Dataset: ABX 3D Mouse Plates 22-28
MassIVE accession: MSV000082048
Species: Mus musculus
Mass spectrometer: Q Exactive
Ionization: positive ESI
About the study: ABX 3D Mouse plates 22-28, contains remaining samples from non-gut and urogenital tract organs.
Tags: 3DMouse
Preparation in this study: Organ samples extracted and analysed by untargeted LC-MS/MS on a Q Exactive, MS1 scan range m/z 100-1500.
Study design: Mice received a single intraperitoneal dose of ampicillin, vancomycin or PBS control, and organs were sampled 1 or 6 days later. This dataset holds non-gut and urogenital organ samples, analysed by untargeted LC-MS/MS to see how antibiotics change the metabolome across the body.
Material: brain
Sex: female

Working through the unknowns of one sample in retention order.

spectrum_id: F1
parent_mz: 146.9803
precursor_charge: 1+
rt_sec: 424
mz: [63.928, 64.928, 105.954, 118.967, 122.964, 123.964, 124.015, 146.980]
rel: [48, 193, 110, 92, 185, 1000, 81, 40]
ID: Likely inorganic or metal-containing ion.

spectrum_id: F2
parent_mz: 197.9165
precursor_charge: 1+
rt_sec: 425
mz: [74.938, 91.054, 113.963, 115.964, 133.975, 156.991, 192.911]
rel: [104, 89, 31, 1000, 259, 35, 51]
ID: Likely inorganic or metal-containing ion.

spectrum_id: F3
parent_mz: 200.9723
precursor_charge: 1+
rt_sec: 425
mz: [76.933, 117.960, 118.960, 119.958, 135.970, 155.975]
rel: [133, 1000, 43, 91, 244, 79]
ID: Likely inorganic or metal-containing ion.

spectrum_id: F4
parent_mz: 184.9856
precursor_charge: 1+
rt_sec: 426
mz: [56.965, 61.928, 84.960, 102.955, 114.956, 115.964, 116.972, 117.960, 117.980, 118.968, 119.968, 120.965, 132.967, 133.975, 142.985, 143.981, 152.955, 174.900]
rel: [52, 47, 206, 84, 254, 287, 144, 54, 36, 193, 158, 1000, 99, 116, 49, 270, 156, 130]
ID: Likely inorganic or metal-containing ion.

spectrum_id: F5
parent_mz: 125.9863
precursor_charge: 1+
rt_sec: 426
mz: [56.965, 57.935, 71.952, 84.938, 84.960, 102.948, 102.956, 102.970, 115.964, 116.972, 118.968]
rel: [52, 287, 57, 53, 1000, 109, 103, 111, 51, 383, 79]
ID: Likely inorganic or metal-containing ion.

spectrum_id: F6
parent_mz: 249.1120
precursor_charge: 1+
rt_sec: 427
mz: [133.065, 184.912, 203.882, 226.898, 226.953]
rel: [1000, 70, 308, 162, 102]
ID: Best ion formula, uncertain: C14H17O4+.
Fragment ions: 133.065 C9H9O+

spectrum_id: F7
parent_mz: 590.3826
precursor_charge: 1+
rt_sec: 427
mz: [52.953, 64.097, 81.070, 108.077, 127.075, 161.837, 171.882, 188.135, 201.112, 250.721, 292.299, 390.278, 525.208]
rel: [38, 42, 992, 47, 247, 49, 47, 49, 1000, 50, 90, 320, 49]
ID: Best ion formula, uncertain: C30H57NO8P+.
Fragment ions: 81.070 C6H9+; 127.075 C7H11O2+; 201.112 C10H17O4+; 390.278 C20H41NO4P+

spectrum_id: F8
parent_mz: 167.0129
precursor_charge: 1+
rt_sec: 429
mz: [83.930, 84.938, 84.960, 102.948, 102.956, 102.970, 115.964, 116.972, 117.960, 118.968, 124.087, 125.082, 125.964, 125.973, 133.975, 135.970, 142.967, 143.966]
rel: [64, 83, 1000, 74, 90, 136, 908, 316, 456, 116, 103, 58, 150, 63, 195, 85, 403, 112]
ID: Likely inorganic or metal-containing ion.
